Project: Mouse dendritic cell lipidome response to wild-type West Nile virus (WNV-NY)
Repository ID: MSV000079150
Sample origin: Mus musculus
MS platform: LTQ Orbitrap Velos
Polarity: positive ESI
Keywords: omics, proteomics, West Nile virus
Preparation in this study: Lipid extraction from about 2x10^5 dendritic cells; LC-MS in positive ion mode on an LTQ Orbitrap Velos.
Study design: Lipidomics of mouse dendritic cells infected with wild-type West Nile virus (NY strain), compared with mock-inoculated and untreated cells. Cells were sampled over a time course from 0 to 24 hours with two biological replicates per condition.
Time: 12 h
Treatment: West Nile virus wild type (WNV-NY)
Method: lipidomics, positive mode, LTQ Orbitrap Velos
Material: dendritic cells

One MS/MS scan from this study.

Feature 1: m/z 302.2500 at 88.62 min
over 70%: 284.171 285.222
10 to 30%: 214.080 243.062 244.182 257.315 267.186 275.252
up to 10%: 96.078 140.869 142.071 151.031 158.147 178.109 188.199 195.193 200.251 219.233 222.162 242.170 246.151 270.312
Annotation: Tentative composition C20H32NO+. Much of the strong signal is not assigned to this ion.
